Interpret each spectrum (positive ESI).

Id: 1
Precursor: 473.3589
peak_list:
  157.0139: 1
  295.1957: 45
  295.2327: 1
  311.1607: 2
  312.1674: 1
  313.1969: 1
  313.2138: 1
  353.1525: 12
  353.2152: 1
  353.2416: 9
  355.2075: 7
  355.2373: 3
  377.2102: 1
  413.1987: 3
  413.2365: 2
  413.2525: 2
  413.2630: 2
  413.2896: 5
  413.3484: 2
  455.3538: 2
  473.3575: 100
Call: Ion formula probably C28H50NaO4+. This ion alone may not settle the call. tR 132 s.

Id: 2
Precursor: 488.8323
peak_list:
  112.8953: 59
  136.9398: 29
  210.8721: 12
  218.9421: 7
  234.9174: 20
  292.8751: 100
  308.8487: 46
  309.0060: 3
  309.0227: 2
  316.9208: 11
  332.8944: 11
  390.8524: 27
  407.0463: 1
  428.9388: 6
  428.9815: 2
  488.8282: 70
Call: Reads as inorganic or metal-containing ion. tR 23 s.

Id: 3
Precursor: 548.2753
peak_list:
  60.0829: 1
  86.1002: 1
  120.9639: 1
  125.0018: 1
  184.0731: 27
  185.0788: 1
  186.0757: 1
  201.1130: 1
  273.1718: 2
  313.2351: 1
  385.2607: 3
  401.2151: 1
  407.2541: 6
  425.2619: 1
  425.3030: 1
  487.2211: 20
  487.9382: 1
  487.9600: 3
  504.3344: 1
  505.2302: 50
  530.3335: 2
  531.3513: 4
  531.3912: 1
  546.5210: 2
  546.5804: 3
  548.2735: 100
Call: Composition C27H44NNaO7P+; not identified further. Likely class: Glycerophospholipids. A better scan would help confirm this. tR 76 s.
Peaks: 407.2541 C25H36NaO3+ | 487.2211 C25H37NaO6P+ loss of C2H7NO | 505.2302 C25H39NaO7P+ loss of C2H5N | 548.2735 C27H44NNaO7P+ (precursor)

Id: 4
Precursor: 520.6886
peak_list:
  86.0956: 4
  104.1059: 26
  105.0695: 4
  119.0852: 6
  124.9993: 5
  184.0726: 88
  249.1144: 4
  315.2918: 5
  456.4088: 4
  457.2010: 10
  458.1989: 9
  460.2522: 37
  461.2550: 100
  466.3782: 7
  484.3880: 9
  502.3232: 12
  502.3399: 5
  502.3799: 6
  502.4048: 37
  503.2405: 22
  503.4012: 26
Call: Small ions: 119.0852 C9H11+, 104.1059 C5H14NO+. tR 105 s.

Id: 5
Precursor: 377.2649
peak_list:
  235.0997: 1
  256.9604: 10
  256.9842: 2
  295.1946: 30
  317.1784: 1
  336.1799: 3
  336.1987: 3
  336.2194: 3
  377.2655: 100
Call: Ion formula probably C21H38NaO4+. This ion alone may not settle the call. tR 134 s.

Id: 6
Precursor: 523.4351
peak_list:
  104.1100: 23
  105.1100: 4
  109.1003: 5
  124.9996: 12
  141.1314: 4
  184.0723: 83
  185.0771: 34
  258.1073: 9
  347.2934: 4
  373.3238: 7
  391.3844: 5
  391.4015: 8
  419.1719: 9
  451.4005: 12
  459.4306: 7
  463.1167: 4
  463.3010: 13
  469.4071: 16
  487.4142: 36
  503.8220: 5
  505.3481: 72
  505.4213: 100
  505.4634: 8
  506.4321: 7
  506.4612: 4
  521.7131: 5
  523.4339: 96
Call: Precursor loses H2O to 505.4213, 2 H2O to 487.4142. tR 122 s.

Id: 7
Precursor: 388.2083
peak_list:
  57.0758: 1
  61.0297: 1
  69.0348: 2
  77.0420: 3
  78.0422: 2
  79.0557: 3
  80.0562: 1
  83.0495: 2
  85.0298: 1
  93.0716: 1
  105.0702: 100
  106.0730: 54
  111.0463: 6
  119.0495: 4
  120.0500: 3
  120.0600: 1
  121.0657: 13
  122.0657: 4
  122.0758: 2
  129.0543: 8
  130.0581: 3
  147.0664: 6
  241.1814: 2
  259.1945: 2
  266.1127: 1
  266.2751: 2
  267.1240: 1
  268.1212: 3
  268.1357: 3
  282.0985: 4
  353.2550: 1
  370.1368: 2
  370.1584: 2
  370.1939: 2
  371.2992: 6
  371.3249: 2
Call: Small ions: 121.0657 C8H9O+, 105.0702 C8H9+. tR 31 s.

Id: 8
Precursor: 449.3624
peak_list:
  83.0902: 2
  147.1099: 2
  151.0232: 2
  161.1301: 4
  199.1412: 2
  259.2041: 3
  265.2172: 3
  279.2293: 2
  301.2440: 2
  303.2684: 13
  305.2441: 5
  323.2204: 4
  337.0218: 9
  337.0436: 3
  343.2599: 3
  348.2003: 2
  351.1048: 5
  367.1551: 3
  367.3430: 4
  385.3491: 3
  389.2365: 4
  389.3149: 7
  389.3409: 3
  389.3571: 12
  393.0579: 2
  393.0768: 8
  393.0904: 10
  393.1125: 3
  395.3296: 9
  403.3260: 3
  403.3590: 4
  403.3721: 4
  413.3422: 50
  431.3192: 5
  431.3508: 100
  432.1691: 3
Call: Candidate ion formulas, none certain: C28H49O4+ (45% of fragment height). If right, neutral C28H48O4, [M+H]+. If C28H49O4+: peaks explained: 431.3508 C28H47O3+, 413.3422 C28H45O2+, 403.3590 C27H47O2+, 395.3296 C28H43O+, 303.2684 C21H35O+. Precursor loses H2O to 431.3508, 2 H2O to 413.3422. tR 60 s.

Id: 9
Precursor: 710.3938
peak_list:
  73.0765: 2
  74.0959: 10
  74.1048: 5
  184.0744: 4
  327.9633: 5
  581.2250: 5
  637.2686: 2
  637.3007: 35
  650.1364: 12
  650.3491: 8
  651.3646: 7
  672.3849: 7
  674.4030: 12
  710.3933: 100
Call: Small ions: 74.0959 C4H12N+, 73.0765 C3H9N2+. tR 164 s.

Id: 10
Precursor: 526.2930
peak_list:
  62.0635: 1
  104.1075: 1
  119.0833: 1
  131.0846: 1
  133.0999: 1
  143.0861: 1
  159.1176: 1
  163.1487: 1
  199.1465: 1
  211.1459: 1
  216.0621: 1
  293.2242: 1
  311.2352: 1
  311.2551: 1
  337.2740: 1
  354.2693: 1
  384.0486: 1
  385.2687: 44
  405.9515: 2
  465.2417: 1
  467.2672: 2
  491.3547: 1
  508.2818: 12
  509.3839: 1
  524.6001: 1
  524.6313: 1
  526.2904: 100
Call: Composition C27H45NO7P+; not identified further. tR 71 s.

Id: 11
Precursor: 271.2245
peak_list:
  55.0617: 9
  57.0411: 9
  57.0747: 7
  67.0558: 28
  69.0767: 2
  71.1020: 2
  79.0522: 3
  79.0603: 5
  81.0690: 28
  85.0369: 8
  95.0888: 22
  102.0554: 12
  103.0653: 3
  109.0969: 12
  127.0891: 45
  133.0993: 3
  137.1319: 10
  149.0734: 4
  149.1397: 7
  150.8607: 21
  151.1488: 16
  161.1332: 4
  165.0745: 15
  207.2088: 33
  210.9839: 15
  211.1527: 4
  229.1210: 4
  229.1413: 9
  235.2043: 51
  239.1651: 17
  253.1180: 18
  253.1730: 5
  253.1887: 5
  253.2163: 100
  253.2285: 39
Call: Precursor loses 2 H2O to 235.2043, CH2O2 + H2O to 207.2088. Small ions: 149.1397 C5H17N4O+, 137.1319 C10H17+. tR 41 s.

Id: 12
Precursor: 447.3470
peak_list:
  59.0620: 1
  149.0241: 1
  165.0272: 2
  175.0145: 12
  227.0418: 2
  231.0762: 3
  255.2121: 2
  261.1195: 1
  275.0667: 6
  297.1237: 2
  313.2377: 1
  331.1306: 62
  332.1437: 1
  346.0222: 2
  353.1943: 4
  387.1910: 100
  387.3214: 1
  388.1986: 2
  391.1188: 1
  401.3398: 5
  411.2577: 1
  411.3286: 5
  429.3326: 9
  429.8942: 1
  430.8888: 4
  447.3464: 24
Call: Ion formula probably C28H47O4+. A better scan would help confirm this. Some main peaks are unassigned, so the spectrum may be mixed. tR 44 s.

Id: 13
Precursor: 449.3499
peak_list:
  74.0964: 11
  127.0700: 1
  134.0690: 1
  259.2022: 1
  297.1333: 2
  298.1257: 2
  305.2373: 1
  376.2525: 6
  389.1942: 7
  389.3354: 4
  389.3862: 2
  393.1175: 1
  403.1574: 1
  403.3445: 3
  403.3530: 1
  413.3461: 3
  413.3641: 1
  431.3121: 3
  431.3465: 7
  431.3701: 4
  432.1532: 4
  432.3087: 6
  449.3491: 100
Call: Precursor loses CH2O2 to 403.3445. Small ions: 74.0964 C4H12N+. tR 40 s.

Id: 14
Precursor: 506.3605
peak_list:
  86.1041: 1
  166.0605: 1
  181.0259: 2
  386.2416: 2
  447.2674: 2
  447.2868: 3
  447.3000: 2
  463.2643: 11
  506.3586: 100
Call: Composition C26H53NO6P+; not identified further. This ion alone may not settle the call. tR 144 s.

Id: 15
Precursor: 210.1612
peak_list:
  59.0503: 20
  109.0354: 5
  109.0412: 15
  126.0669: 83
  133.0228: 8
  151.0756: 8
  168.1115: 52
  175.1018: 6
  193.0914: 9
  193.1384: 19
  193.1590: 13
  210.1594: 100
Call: Ion formula probably C11H20N3O+. The call may need more than this one scan. tR 8 s.

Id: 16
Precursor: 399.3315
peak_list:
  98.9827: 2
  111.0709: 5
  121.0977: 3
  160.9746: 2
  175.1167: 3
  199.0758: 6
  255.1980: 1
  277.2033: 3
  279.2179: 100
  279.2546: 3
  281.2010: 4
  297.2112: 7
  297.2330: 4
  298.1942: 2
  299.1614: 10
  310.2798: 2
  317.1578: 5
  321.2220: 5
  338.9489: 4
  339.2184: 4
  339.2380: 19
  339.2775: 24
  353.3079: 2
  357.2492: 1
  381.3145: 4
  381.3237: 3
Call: Candidate ion formulas, none certain: C21H43N4O3+ (41% of fragment height). tR 134 s.

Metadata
Species: Homo sapiens
Material: plasma
Dataset: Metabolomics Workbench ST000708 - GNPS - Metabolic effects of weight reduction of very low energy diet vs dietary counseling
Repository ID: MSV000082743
